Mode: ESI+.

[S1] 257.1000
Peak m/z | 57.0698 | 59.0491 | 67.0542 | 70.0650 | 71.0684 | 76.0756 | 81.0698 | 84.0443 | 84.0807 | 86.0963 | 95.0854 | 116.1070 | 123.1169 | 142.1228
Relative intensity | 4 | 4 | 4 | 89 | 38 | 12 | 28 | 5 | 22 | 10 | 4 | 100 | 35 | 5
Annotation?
Small ions: 86.0963 C5H12N+, 84.0807 C5H10N+, 84.0443 C4H6NO+, 81.0698 C6H9+, 76.0756 C3H10NO+, 70.0650 C4H8N+. No confident formula. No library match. Retention time: 3.2 min.

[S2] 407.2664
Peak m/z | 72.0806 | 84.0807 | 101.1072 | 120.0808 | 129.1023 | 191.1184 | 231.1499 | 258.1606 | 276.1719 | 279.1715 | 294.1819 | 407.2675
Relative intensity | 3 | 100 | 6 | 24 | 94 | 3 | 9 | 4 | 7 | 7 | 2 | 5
ann | - | C5H10N+ | C5H13N2+ | C8H10N+ | C6H13N2O+ | - | C14H19N2O+ (loss of C7H16N2O3) | - | - | - | - | C21H35N4O4+ precursor
Which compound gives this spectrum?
Tentatively Lys-Phe-Leu, CC(C)CC(NC(=O)C(Cc1ccccc1)NC(=O)C(N)CCCCN)C(=O)O or a related isomer (C21H34N4O4, [M+H]+). Retention time: 3.3 min.

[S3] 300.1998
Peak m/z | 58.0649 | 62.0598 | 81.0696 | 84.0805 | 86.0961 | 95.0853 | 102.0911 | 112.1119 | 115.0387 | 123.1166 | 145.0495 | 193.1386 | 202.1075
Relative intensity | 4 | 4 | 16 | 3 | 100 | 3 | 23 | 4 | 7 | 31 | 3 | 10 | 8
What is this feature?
Small ions: 123.1166 C9H15+, 102.0911 C5H12NO+, 86.0961 C5H12N+, 81.0696 C6H9+. Formula candidates: C16H30NO2S+ 0.43. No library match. Retention time: 3.4 min.

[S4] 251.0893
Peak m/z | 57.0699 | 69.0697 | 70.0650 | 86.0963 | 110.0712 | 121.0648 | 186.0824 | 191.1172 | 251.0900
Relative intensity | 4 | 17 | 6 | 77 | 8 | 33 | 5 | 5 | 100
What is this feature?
Small ions: 121.0648 C8H9O+, 110.0712 C5H8N3+, 86.0963 C5H12N+, 70.0650 C4H8N+, 69.0697 C5H9+, 57.0699 C4H9+. Formula candidates: C9H19N2O2S2+ 0.10. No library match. Retention time: 3.3 min.

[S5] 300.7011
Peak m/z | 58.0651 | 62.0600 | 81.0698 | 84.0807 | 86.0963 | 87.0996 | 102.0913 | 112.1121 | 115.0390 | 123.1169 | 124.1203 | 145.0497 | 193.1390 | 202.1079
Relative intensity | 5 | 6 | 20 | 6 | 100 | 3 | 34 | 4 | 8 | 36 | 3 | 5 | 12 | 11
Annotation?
Small ions: 86.0963 C5H12N+, 84.0807 C5H10N+, 81.0698 C6H9+, 62.0600 C2H8NO+. No confident formula. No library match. Retention time: 3.5 min.

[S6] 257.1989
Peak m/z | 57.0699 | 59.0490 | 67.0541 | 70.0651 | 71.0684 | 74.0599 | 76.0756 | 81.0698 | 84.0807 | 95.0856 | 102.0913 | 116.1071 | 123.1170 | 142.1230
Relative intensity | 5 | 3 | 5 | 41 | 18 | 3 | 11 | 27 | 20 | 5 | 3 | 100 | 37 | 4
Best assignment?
Small ions: 123.1170 C9H15+, 116.1071 C6H14NO+, 84.0807 C5H10N+, 81.0698 C6H9+, 76.0756 C3H10NO+, 70.0651 C4H8N+. No confident formula. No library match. Retention time: 3.2 min.

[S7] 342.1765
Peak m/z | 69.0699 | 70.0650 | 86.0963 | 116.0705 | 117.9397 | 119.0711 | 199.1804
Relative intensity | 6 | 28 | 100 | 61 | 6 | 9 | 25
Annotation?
Formula candidates: C13H28NO9+ 0.54. Under C13H28NO9+: assigned ions: 119.0711 C5H11O3+, 69.0699 C5H9+. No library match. Retention time: 3.4 min.

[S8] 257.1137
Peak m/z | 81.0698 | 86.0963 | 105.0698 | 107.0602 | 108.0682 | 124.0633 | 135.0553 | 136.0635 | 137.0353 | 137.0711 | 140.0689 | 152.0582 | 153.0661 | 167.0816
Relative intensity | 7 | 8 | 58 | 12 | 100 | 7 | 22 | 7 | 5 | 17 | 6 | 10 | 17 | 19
ann | C6H9+ (loss of C5H8N2O5) | C5H12N+ (loss of C6H5NO5) | C8H9+ (loss of C3H8N2O5) | C6H7N2+ (loss of C5H10O5) | C6H8N2+• | - | C7H7N2O+ (loss of C4H10O4) | - | C6H5N2O2+ (loss of C5H12O3) | C7H9N2O+ (loss of C4H8O4) | - | - | C7H9N2O2+ (loss of C4H8O3) | C8H11N2O2+ (loss of C3H6O3)
Which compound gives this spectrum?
Tentative composition C11H17N2O5+. Retention time: 3.4 min.

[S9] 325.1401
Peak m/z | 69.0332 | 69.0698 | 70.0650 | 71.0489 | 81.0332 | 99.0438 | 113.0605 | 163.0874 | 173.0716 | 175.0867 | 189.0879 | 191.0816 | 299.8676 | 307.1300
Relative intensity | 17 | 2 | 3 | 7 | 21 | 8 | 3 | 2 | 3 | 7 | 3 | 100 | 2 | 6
ann | C4H5O+ | - | - | C4H7O+ | C5H5O+ | C5H7O2+ | - | - | - | C10H11N2O+ (loss of C5H10O5) | - | C10H11N2O2+ (piece *n1c(=O)c(=O)[nH]c2cc(C)c(C)cc21) | - | C15H19N2O5+ (loss of H2O)
What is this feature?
Likely Quinoxalinedione + 2Methyl +, Cc1cc2[nH]c(=O)c(=O)n(CC(O)C(O)C(O)CO)c2cc1C (C15H20N2O6, [M+H]+). Retention time: 3.4 min.
Possible structures for C15H20N2O6 [M+H]+ (probability): 0.83 Quinoxalinedione + 2Methyl +, Cc1cc2[nH]c(=O)c(=O)n(CC(O)C(O)C(O)CO)c2cc1C; 0.17 none of these

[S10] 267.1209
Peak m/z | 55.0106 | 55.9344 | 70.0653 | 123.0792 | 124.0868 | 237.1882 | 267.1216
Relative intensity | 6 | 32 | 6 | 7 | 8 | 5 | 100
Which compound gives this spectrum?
Small ions: 124.0868 C6H10N3+, 70.0653 C4H8N+. No confident formula. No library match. Retention time: 3.4 min.

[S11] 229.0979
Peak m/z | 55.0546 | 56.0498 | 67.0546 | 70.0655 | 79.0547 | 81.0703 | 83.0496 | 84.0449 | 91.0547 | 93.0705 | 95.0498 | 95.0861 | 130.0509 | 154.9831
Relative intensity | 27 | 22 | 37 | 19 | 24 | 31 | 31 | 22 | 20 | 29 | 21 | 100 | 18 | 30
ann | C4H7+ (loss of C9H6N2O2) | C3H6N+ (loss of C10H7NO2) | C5H7+ (loss of C8H6N2O2) | C4H8N+ (loss of C9H5NO2) | C6H7+ (loss of C7H6N2O2) | C6H9+ (loss of C7H4N2O2) | C5H7O+ (loss of C8H6N2O) | C4H6NO+ (loss of C9H7NO) | C7H7+ (loss of C6H6N2O2) | C7H9+ (loss of C6H4N2O2) | C6H7O+ (loss of C7H6N2O) | - | - | -
Best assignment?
Tentative composition C13H13N2O2+. A better scan would help confirm this. Retention time: 3.3 min.

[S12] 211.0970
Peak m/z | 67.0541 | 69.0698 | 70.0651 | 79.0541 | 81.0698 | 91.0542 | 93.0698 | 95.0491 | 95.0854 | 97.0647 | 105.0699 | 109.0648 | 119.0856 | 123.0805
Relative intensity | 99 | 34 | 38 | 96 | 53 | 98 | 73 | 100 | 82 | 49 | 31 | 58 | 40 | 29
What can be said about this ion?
Neutral losses: C5H8O4 to 79.0541. Small ions: 123.0805 C8H11O+, 119.0856 C9H11+, 109.0648 C7H9O+, 105.0699 C8H9+, 97.0647 C6H9O+, 95.0854 C7H11+, 95.0491 C6H7O+, 93.0698 C7H9+, 91.0542 C7H7+, 81.0698 C6H9+, 79.0541 C6H7+, 70.0651 C4H8N+, 69.0698 C5H9+, 67.0541 C5H7+. No confident formula. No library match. Retention time: 3.3 min.

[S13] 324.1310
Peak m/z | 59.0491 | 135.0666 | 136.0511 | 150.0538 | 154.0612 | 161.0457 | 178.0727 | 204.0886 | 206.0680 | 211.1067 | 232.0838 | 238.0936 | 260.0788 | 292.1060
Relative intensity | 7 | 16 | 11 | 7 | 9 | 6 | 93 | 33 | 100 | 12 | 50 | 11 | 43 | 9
ann | C3H7O+ | C6H7N4+ (loss of C7H11NO5) | C6H6N3O+ (loss of C7H12N2O4) | - | C6H8N3O2+ (loss of C7H10N2O3) | C7H5N4O+ (loss of C6H13NO4) | C7H8N5O+ (loss of C6H10O4) | C9H10N5O+ (loss of C4H8O4) | C8H8N5O2+ (loss of C5H10O3) | C10H15N2O3+ (loss of C3H3N3O2) | - | C9H12N5O3+ (loss of C4H6O2) | - | -
Which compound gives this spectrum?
Tentative composition C13H18N5O5+. Retention time: 3.3 min.

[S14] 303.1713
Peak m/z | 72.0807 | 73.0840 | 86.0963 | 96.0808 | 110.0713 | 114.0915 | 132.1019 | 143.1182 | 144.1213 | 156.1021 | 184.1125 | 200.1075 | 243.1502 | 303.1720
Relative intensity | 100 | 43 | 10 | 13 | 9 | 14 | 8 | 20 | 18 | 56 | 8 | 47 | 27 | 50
ann | C4H10N+ | - | C5H12N+ | C6H10N+ | - | C6H12NO+ (loss of C11H11NO2) | C6H14NO2+ (loss of C11H9NO) | C7H15N2O+ (loss of C10H8O2) | - | C8H14NO2+ (loss of C9H9NO) | C13H14N+ (loss of C4H9NO3) | C13H14NO+ (loss of C4H9NO2) | - | C17H23N2O3+ precursor
What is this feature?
Tentative composition C17H23N2O3+. Retention time: 3.3 min.

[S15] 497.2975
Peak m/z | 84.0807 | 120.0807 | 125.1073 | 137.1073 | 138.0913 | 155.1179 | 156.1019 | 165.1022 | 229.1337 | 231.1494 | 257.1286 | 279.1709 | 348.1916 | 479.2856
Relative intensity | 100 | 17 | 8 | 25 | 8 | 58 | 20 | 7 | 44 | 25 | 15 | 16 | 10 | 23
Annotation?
Neutral losses: H2O to 479.2856. Formula candidates: C24H41N4O7+ 0.67. If right, neutral C24H40N4O7, [M+H]+. Under C24H41N4O7+: fragment formulas: 479.2856 C24H39N4O6+, 348.1916 C18H26N3O4+, 279.1709 C15H23N2O3+, 257.1286 C15H17N2O2+, 231.1494 C14H19N2O+, 229.1337 C14H17N2O+, 165.1022 C9H13N2O+, 156.1019 C8H14NO2+, 155.1179 C8H15N2O+, 138.0913 C8H12NO+, 137.1073 C8H13N2+, 125.1073 C7H13N2+, 120.0807 C8H10N+, 84.0807 C5H10N+. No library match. Retention time: 3.3 min.

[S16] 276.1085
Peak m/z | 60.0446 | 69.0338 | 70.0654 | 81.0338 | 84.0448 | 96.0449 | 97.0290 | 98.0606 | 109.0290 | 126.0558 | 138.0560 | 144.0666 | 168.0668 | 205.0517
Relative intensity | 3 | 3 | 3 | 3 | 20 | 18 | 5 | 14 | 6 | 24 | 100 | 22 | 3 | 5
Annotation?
Composition C11H18NO7+; not identified further. Retention time: 3.3 min.

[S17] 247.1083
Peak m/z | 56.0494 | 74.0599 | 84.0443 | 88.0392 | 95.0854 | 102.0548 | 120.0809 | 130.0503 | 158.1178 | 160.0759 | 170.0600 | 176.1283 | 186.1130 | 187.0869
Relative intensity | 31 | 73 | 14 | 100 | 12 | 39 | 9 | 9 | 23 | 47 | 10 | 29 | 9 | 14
ann | C3H6N+ (loss of C10H9NO3) | C3H8NO+ (loss of C10H7NO2) | C4H6NO+ (loss of C9H9NO2) | C3H6NO2+ (loss of C10H9NO) | C7H11+ (loss of C6H4N2O3) | C4H8NO2+ (loss of C9H7NO) | C8H10N+ (loss of C5H5NO3) | C5H8NO3+ (loss of C8H7N) | - | C10H10NO+ (loss of C3H5NO2) | C11H8NO+ (loss of C2H7NO2) | - | - | C11H11N2O+ (loss of C2H4O2)
What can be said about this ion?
Ion C13H15N2O3+, likely [M+H]+ of C13H14N2O3; structure open. Retention time: 3.3 min.

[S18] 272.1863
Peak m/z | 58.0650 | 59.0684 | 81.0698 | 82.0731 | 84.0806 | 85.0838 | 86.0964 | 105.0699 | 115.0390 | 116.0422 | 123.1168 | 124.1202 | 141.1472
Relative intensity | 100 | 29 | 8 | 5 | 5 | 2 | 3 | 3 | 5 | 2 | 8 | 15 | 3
ann | C3H8N+ | - | C6H9+ (loss of C8H17NO4) | - | C5H10N+ (loss of C9H16O4) | - | - | - | C5H7O3+ (loss of C9H19NO) | - | C9H15+ (loss of C5H11NO4) | - | -
What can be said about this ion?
Ion C14H26NO4+, likely [M+H]+ of C14H25NO4; structure open. Retention time: 3.3 min.
Possible structures for C14H25NO4 [M+H]+ (probability): 0.14 CC1(C)CC(OC(=O)CCCC(=O)O)CC(C)(C)N1; 0.04 COC(=O)CCC(=O)OC1CC(C)(C)NC(C)(C)C1; 0.82 none of these

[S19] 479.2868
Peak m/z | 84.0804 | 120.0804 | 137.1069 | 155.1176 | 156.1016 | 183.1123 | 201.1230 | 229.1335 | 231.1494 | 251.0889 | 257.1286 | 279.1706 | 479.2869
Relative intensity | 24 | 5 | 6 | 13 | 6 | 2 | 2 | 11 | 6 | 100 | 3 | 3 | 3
ann | C5H10N+ | C8H10N+ | C8H13N2+ | C8H15N2O+ | C8H14NO2+ | - | - | C14H17N2O+ | C14H19N2O+ | C11H13N3O4+• | - | - | C24H39N4O6+ precursor
What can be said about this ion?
Tentative composition C24H39N4O6+. This spectrum alone may not be enough to confirm it. Retention time: 3.3 min.

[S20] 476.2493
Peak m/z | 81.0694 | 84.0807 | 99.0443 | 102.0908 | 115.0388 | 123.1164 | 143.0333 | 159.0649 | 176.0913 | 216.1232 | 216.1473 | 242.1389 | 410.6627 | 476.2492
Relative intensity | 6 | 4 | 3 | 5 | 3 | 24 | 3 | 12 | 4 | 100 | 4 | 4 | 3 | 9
ann | C6H9+ | C5H10N+ | - | C5H12NO+ | - | C9H15+ | - | - | - | C10H18NO4+ | C11H19N3Na+ | - | - | C21H35N5NaO6+ precursor
Identity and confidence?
Tentative composition C21H35N5NaO6+. Another ion of the same compound would help confirm this. Retention time: 3.5 min.

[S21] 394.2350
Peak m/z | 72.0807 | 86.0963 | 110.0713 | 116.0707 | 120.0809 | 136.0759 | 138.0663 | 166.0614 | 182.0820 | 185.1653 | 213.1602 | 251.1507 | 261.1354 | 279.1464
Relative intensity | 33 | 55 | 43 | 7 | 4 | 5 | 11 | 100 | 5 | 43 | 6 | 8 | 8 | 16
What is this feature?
Small ions: 138.0663 C6H8N3O+, 116.0707 C5H10NO2+, 110.0713 C5H8N3+, 86.0963 C5H12N+, 72.0807 C4H10N+. Formula candidates: C20H32N3O5+ 0.08. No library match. Retention time: 3.4 min.

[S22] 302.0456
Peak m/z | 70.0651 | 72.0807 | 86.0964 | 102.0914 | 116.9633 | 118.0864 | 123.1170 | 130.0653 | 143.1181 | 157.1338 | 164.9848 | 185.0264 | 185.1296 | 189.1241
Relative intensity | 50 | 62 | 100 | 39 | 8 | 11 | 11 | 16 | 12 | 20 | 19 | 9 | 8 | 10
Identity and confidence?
Small ions: 86.0964 C5H12N+, 72.0807 C4H10N+, 70.0651 C4H8N+. No confident formula. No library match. Retention time: 3.2 min.

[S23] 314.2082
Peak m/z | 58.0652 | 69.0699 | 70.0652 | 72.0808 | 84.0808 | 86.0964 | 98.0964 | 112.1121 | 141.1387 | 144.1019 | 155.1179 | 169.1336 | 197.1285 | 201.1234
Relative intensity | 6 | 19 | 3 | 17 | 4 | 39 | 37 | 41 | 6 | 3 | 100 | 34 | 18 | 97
ann | C3H8N+ | C5H9+ | - | C4H10N+ | - | C5H12N+ | C6H12N+ | C7H14N+ | C8H17N2+ (loss of C7H11NO4) | - | C8H15N2O+ (loss of C7H13NO3) | C9H17N2O+ (loss of C6H11NO3) | C10H17N2O2+ (loss of C5H11NO2) | C9H17N2O3+ (loss of C6H11NO)
Annotation?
Ion C15H28N3O4+, likely [M+H]+ of C15H27N3O4; structure open. Retention time: 3.3 min.

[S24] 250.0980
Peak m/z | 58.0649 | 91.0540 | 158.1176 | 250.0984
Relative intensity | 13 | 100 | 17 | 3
ann | - | C7H7+ (loss of C8H5N3O) | - | C15H12N3O+ precursor
What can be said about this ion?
Ion C15H12N3O+, likely [M+H]+ of C15H11N3O; structure open. Retention time: 3.2 min.

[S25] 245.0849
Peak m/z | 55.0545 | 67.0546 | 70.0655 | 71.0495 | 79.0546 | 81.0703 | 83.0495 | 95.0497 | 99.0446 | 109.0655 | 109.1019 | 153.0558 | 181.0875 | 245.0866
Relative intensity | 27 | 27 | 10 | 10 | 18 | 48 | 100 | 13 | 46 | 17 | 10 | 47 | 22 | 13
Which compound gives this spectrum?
Small ions: 99.0446 C5H7O2+, 95.0497 C6H7O+, 83.0495 C5H7O+, 81.0703 C6H9+, 79.0546 C6H7+, 71.0495 C4H7O+, 67.0546 C5H7+, 55.0545 C4H7+. No confident formula. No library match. Retention time: 3.4 min.

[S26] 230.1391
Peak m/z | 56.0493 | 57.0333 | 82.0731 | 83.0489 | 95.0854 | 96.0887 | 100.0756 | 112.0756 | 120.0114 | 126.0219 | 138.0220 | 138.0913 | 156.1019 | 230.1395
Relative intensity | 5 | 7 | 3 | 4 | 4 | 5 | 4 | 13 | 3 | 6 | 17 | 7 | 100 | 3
ann | C3H6N+ (loss of C8H14O4) | C3H5O+ (loss of C8H15NO3) | - | C5H7O+ (loss of C6H13NO3) | - | - | C5H10NO+ (loss of C6H10O3) | C6H10NO+ (loss of C5H10O3) | - | - | - | C8H12NO+ (loss of C3H8O3) | C8H14NO2+ (loss of C3H6O2) | C11H20NO4+ precursor
What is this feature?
Ion C11H20NO4+, likely [M+H]+ of C11H19NO4; structure open. Retention time: 3.3 min.

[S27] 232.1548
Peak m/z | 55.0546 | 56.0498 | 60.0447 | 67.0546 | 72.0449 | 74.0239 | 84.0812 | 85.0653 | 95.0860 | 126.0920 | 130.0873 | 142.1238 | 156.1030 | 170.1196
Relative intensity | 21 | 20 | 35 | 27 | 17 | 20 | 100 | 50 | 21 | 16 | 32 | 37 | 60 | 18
ann | C4H7+ (loss of C7H15NO4) | C3H6N+ (loss of C8H16O4) | C2H6NO+ (loss of C9H16O3) | C5H7+ (loss of C6H15NO4) | C3H6NO+ (loss of C8H16O3) | C2H4NO2+ (loss of C9H18O2) | C5H10N+ (loss of C6H12O4) | C5H9O+ (loss of C6H13NO3) | C7H11+ (loss of C4H11NO4) | C7H12NO+ (loss of C4H10O3) | - | - | - | -
What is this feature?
Tentative composition C11H22NO4+. Retention time: 3.4 min.

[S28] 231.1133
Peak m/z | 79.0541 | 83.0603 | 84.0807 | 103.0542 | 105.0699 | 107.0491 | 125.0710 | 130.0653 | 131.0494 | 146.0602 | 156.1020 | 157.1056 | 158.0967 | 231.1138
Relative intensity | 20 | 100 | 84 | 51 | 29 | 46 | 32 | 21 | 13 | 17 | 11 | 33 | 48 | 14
ann | C6H7+ (loss of C7H8N2O2) | C4H7N2+ (loss of C9H8O2) | C5H10N+ (loss of C8H5NO2) | C8H7+ (loss of C5H8N2O2) | C8H9+ (loss of C5H6N2O2) | C7H7O+ (loss of C6H8N2O) | C6H9N2O+ (loss of C7H6O) | C9H8N+ (loss of C4H7NO2) | C9H7O+ (loss of C4H8N2O) | C9H8NO+ (loss of C4H7NO) | - | - | C11H12N+ (loss of C2H3NO2) | C13H15N2O2+ precursor
Identity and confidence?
[M+H]+ of C13H14N2O2; best candidate, uncertain: Tetrahydroharman-3-carboxylic acid, CC1NC(C(=O)O)Cc2c1[nH]c1ccccc21. A better scan would help confirm this. Retention time: 3.3 min.
Possible structures for C13H14N2O2 [M+H]+ (probability): 0.56 Tetrahydroharman-3-carboxylic acid, CC1NC(C(=O)O)Cc2c1[nH]c1ccccc21; 0.44 none of these

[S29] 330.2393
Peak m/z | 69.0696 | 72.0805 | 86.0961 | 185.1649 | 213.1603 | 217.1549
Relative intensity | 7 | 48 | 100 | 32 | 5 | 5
ann | C5H9+ | C4H10N+ | C5H12N+ | C10H21N2O+ (loss of C6H11NO3) | C11H21N2O2+ (loss of C5H11NO2) | C10H21N2O3+ (loss of C6H11NO)
What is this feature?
Ion C16H32N3O4+, likely [M+H]+ of C16H31N3O4; structure open. Retention time: 3.4 min.
Possible structures for C16H31N3O4 [M+H]+ (probability): 0.11 Leu-Val-Val, CC(C)CC(N)C(=O)NC(C(=O)NC(C(=O)O)C(C)C)C(C)C; 0.05 Ile-Val-Val, CCC(C)C(N)C(=O)NC(C(=O)NC(C(=O)O)C(C)C)C(C)C; 0.05 Val-Ile-Val, CCC(C)C(NC(=O)C(N)C(C)C)C(=O)NC(C(=O)O)C(C)C; 0.03 Val-Leu-Val, CC(C)CC(NC(=O)C(N)C(C)C)C(=O)NC(C(=O)O)C(C)C; 0.76 none of these

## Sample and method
Organism or sample type: Streptomyces coelicolor
Instrument: Orbitrap ID-X
Preparation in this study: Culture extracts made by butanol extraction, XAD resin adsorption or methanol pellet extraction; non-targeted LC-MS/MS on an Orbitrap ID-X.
Extract: butanol
Method: Orbitrap ID-X LC-MS/MS
Title: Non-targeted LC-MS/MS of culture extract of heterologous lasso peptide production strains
